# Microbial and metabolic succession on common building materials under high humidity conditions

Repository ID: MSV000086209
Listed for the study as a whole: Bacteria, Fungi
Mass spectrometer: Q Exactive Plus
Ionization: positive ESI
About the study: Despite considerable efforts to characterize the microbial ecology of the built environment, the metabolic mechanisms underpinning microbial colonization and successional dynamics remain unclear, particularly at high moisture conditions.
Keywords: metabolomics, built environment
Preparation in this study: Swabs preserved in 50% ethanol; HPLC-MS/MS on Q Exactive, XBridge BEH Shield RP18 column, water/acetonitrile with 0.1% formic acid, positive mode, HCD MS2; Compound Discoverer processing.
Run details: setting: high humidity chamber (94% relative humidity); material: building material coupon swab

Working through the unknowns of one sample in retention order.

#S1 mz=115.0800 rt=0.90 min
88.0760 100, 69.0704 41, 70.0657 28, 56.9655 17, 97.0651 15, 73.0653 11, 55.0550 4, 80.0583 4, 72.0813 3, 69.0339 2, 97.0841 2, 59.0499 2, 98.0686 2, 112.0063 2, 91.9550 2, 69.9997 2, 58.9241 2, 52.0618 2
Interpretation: Formula: undetermined. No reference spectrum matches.

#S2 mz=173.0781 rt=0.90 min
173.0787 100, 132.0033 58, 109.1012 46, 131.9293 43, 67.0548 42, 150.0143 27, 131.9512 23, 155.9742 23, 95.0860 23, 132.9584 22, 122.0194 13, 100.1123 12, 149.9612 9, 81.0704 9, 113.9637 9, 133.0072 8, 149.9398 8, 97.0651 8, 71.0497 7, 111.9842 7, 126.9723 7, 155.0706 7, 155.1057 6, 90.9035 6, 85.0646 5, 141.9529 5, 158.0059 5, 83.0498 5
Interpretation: Ion formula probably C6H14NaO4+. This ion alone may not settle the call. Some main peaks are unassigned, so the spectrum may be mixed.

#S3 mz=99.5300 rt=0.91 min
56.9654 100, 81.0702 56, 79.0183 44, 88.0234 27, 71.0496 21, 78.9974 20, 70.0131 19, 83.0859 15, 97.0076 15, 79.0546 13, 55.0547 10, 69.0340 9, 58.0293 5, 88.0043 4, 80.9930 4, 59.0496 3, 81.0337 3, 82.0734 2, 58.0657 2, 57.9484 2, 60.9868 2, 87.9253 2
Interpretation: Formula: undetermined. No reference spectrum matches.

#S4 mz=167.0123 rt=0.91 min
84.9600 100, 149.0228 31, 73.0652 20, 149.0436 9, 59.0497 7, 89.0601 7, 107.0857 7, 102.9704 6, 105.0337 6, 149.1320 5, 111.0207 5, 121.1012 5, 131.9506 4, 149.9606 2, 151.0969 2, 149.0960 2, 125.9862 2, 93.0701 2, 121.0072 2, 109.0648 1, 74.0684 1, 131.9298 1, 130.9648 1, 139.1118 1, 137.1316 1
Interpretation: Small ions: 59.0497 C3H7O+. Formula: undetermined. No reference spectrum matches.

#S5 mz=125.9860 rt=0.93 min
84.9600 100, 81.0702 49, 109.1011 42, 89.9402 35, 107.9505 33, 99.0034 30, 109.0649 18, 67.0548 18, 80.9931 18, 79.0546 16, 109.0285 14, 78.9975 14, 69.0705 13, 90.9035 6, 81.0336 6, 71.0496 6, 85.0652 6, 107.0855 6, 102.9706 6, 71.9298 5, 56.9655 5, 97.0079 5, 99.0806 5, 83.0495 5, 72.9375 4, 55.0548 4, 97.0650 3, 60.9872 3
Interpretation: Likely inorganic or metal-containing ion. A better scan would help confirm this.

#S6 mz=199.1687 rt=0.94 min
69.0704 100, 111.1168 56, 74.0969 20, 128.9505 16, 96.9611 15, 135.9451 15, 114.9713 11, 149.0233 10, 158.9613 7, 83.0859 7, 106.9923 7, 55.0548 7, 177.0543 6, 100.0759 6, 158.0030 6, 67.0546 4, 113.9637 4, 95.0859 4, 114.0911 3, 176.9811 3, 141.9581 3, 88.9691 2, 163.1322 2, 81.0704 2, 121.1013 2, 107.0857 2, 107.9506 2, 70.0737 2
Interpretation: Ion C12H23O2+, likely [M+H]+ of C12H22O2; structure open. A better scan would help confirm this.
Peaks: 55.0548 C4H7+; 69.0704 C5H9+; 83.0859 C6H11+; 111.1168 C8H15+ (loss of C4H8O2)

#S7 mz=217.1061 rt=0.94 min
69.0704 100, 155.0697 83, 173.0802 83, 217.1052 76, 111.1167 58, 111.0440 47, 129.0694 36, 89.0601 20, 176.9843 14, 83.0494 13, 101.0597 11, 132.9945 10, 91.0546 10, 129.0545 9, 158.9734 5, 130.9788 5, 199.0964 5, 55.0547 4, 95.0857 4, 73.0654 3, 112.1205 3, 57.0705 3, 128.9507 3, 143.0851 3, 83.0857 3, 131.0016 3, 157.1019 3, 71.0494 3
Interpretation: Ranked ion formulas (unconfirmed): C10H17O5+ 0.89. Top candidate: [M+H]+ of C10H16O5. Under C10H17O5+: fragments: 199.0964 C10H15O4+, 173.0802 C8H13O4+, 155.0697 C8H11O3+, 129.0545 C6H9O3+, 111.1167 C8H15+, 111.0440 C6H7O2+, 101.0597 C5H9O2+, 91.0546 C7H7+, 89.0601 C4H9O2+, 83.0494 C5H7O+, 69.0704 C5H9+, 55.0547 C4H7+. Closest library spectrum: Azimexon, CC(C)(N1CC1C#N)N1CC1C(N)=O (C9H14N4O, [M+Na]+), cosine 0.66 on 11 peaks; too weak to name it.

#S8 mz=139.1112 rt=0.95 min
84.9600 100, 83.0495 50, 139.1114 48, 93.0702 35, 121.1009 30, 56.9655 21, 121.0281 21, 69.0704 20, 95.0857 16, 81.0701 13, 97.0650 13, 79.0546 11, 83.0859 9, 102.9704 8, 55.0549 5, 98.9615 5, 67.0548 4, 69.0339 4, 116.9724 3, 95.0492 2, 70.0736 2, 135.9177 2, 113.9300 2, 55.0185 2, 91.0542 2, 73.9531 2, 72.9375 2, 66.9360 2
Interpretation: Ion formula C9H15O+; adduct and structure open.
Candidates for C9H14O [M+H]+, with the chance of each: 8% Trans,cis-2,6-Nonadienal, CCC=CCCC=CC=O; 5% 7-methyloct-6-en-1-yn-3-ol, C#CC(O)CCC=C(C)C; 5% CC(C)C1C=CC(=O)CC1; 82% not listed
Peaks: 55.0549 C4H7+ (loss of C5H8O); 67.0548 C5H7+ (loss of C4H8O); 69.0339 C4H5O+ (loss of C5H10); 69.0704 C5H9+ (loss of C4H6O); 79.0546 C6H7+ (loss of C3H8O); 81.0701 C6H9+ (loss of C3H6O); 83.0495 C5H7O+ (loss of C4H8); 83.0859 C6H11+ (loss of C3H4O); 93.0702 C7H9+ (loss of C2H6O); 95.0857 C7H11+ (loss of C2H4O); 97.0650 C6H9O+ (loss of C3H6); 121.1009 C9H13+ (loss of H2O); 139.1114 C9H15O+ (precursor)

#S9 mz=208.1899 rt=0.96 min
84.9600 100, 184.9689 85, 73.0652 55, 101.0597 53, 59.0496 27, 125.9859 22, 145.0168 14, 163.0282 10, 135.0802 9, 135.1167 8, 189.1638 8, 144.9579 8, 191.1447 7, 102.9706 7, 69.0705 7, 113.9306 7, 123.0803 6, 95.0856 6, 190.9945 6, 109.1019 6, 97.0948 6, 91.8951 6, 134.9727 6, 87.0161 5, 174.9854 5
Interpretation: Ion formula probably C10H26NO3+. A better scan would help confirm this. Some main peaks are unassigned, so the spectrum may be mixed.

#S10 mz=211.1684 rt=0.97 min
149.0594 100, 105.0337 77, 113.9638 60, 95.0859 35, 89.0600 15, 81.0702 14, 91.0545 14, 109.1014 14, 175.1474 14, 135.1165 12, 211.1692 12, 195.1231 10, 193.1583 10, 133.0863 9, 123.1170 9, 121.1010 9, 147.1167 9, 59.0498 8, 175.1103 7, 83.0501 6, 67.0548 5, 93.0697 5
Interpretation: Ion C13H23O2+, likely [M+H]+ of C13H22O2; structure open.

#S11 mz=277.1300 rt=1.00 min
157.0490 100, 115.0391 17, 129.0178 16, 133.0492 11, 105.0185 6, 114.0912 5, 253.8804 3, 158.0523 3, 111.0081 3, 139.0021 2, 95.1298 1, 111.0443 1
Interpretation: Small ions: 115.0391 C5H7O3+, 114.0912 C6H12NO+, 105.0185 C3H5O4+. Formula: undetermined. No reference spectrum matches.

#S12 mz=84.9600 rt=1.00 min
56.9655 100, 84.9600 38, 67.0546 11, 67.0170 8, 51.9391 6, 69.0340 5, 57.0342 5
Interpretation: Mass differences fit CO to 56.9655. Formula: undetermined. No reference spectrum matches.

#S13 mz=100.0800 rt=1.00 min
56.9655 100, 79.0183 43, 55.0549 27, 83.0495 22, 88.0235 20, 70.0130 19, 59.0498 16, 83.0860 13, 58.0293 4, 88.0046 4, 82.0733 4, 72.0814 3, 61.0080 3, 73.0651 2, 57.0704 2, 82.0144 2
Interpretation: Formula: undetermined. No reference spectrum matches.

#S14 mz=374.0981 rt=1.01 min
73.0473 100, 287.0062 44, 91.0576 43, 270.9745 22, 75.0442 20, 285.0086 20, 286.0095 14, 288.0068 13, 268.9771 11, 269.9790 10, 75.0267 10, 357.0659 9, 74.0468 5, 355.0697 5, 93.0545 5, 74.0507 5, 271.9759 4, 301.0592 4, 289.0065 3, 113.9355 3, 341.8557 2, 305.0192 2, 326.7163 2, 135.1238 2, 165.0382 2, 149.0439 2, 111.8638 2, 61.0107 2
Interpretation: Likely metal adduct ion.

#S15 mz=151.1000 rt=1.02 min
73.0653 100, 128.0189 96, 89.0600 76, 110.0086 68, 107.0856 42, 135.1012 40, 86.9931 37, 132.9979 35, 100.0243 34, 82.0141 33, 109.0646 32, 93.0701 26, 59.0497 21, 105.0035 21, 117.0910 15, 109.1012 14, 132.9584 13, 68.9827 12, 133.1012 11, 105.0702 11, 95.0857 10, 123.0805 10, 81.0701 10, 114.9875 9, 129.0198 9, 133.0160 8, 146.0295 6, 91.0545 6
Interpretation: Small ions: 123.0805 C8H11O+, 109.1012 C8H13+, 109.0646 C7H9O+, 107.0856 C8H11+, 105.0702 C8H9+, 95.0857 C7H11+, 93.0701 C7H9+, 91.0545 C7H7+, 81.0701 C6H9+. Formula: undetermined. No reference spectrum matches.

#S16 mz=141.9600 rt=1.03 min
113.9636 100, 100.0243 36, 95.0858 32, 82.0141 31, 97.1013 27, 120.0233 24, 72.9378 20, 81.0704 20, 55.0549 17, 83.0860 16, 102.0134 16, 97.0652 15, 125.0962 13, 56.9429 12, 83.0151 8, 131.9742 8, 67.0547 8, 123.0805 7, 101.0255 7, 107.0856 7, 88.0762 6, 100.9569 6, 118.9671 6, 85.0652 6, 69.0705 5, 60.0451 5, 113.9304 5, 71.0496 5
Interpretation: Formula: undetermined. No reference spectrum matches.

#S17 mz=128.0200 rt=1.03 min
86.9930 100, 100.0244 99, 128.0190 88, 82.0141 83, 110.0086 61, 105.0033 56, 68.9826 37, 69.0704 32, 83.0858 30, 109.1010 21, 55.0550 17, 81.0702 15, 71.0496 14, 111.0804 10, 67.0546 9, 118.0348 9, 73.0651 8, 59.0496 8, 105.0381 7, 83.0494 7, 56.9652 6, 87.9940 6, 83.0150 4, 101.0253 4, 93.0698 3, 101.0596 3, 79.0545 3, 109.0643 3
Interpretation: Reads as magnesium adduct ion (MgC3H6NO3+).

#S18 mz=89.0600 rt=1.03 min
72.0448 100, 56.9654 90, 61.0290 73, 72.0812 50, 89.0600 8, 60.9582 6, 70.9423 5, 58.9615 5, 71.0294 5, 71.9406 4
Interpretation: Mass differences fit C2H4 to 61.0290. Small ions: 61.0290 C2H5O2+. Formula: undetermined. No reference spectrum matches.

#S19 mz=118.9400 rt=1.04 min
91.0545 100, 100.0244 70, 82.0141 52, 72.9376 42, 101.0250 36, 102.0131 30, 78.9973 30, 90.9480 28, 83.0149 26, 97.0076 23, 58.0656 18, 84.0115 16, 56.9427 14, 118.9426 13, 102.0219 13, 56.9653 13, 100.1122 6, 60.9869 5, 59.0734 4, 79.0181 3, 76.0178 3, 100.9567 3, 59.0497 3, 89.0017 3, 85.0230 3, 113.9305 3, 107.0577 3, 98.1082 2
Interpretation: Formula: undetermined. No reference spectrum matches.
